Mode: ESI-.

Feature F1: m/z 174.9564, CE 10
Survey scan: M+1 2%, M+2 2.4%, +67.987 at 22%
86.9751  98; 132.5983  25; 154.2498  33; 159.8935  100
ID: Reads as inorganic or metal-containing ion. A better scan would help confirm this. (p = 0.77). RT 3.7 min.

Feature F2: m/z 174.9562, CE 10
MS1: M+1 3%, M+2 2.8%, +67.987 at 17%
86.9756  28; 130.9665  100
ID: Reads as inorganic or metal-containing ion. A better scan would help confirm this. (p = 0.78). RT 3.8 min.

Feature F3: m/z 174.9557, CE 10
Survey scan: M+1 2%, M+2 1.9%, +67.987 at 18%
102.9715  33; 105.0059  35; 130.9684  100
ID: Reads as inorganic or metal-containing ion. A better scan would help confirm this. (p = 0.78). RT 3.8 min.

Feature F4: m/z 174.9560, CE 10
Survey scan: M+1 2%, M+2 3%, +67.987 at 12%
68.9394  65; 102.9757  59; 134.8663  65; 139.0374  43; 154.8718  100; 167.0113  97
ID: Tentative composition CH5O6P2-. Much of the strong signal is not assigned to this ion. RT 3.8 min.

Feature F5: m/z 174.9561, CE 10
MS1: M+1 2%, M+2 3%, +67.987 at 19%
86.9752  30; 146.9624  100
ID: Reads as inorganic or metal-containing ion. A better scan would help confirm this. (p = 0.77). RT 3.9 min.

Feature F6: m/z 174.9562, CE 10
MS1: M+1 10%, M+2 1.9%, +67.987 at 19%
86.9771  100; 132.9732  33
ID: Reads as inorganic or metal-containing ion. A better scan would help confirm this. (p = 0.78). RT 3.9 min.

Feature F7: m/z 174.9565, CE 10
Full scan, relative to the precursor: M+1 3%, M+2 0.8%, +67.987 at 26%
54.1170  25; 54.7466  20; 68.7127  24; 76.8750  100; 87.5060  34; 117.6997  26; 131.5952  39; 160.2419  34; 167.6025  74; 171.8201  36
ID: Reads as inorganic or metal-containing ion. A better scan would help confirm this. (p = 0.78). RT 4.0 min.

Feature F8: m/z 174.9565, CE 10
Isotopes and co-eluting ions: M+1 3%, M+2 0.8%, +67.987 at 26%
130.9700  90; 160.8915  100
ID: Reads as inorganic or metal-containing ion. (p = 0.80). RT 4.0 min.

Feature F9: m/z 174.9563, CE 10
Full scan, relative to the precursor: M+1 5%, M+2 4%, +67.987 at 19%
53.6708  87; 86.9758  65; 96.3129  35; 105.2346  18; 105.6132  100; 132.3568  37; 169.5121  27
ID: Reads as inorganic or metal-containing ion. A better scan would help confirm this. (p = 0.78). RT 4.0 min.

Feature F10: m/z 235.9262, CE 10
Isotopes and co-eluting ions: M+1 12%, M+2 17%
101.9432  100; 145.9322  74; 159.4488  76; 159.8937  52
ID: Reads as inorganic or metal-containing ion. (p = 0.80). RT 4.0 min.

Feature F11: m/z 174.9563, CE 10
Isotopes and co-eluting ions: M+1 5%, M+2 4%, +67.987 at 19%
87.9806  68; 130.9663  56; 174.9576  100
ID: Reads as inorganic or metal-containing ion. A better scan would help confirm this. (p = 0.78). RT 4.0 min.

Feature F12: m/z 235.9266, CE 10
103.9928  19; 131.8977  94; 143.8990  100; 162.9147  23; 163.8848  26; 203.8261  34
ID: Reads as inorganic or metal-containing ion. A better scan would help confirm this. (p = 0.77). RT 4.0 min.

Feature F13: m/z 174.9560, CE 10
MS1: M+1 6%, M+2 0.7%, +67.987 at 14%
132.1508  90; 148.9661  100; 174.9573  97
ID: Reads as inorganic or metal-containing ion. A better scan would help confirm this. (p = 0.78). RT 4.1 min.

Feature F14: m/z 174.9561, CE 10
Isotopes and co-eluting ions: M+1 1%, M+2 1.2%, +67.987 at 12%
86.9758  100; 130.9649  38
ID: Reads as inorganic or metal-containing ion. A better scan would help confirm this. (p = 0.78). RT 4.1 min.

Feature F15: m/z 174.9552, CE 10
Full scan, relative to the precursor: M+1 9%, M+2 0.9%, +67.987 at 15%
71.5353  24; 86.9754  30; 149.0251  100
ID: Reads as inorganic or metal-containing ion. A better scan would help confirm this. (p = 0.78). RT 4.2 min.

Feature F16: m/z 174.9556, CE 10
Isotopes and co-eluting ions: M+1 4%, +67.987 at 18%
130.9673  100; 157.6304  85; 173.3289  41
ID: Reads as inorganic or metal-containing ion. A better scan would help confirm this. (p = 0.78). RT 4.3 min.

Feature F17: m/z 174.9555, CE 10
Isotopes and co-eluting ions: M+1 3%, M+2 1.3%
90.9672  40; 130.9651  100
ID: Reads as inorganic or metal-containing ion. A better scan would help confirm this. (p = 0.78). RT 4.4 min.

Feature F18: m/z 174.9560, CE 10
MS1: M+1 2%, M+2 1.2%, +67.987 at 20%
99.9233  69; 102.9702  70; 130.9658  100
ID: Reads as inorganic or metal-containing ion. (p = 0.80). RT 4.4 min.

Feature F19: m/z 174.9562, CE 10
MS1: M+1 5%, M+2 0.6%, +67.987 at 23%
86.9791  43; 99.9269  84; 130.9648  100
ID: Reads as iron adduct ion (FeC4H4N2ONa-). (p = 0.55). RT 4.5 min.

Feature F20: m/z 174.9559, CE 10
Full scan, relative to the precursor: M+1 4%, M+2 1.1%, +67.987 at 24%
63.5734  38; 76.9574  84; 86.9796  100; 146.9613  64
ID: Reads as inorganic or metal-containing ion. A better scan would help confirm this. (p = 0.78). RT 4.5 min.

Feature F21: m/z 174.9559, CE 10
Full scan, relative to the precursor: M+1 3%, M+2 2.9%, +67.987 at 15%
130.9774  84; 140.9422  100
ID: Reads as inorganic or metal-containing ion. A better scan would help confirm this. (p = 0.78). RT 4.6 min.

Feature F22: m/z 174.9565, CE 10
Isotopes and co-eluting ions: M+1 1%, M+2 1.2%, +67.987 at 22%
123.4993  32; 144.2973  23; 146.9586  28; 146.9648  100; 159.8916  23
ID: Reads as inorganic or metal-containing ion. A better scan would help confirm this. (p = 0.76). RT 4.6 min.

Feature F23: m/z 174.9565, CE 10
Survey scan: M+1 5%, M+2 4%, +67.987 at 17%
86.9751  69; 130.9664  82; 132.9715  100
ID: Reads as inorganic or metal-containing ion. A better scan would help confirm this. (p = 0.78). RT 4.6 min.

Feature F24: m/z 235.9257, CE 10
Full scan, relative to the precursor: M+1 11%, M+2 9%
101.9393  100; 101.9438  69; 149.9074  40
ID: Reads as inorganic or metal-containing ion. (p = 0.80). RT 4.8 min.

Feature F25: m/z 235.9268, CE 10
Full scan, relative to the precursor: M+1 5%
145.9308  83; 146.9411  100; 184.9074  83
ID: Reads as inorganic or metal-containing ion. A better scan would help confirm this. (p = 0.78). RT 4.8 min.

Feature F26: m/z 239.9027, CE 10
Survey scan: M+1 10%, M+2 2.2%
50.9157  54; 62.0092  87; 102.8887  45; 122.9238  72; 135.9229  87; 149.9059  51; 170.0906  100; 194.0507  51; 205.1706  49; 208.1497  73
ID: Reads as inorganic or metal-containing ion. A better scan would help confirm this. (p = 0.78). RT 5.1 min.

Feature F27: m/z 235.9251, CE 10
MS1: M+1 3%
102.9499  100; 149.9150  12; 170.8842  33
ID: Reads as inorganic or metal-containing ion. A better scan would help confirm this. (p = 0.78). RT 5.1 min.

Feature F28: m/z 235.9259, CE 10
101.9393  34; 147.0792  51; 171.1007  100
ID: Reads as inorganic or metal-containing ion. A better scan would help confirm this. (p = 0.78). RT 5.4 min.

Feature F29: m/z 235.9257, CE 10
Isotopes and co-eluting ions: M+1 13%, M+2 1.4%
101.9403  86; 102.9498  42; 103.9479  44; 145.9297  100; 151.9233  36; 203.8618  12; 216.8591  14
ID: Reads as inorganic or metal-containing ion. (p = 0.80). RT 5.4 min.

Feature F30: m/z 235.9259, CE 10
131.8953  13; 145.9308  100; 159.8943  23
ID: Reads as inorganic or metal-containing ion. A better scan would help confirm this. (p = 0.78). RT 5.5 min.

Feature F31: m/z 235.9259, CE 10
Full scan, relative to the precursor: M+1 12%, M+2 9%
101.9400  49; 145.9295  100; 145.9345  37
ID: Reads as inorganic or metal-containing ion. A better scan would help confirm this. (p = 0.78). RT 5.8 min.

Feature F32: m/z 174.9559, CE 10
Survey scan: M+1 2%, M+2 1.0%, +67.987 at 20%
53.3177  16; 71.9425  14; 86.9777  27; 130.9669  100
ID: Reads as inorganic or metal-containing ion. A better scan would help confirm this. (p = 0.70). RT 5.8 min.

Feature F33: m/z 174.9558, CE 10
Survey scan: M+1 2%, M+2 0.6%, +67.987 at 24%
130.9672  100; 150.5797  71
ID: Reads as inorganic or metal-containing ion. A better scan would help confirm this. (p = 0.71). RT 5.9 min.

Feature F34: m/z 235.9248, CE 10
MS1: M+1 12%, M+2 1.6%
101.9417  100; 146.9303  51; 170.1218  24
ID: Reads as inorganic or metal-containing ion. A better scan would help confirm this. (p = 0.78). RT 6.0 min.

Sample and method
Mass spectrometer: Waters SYNAPT G2-S
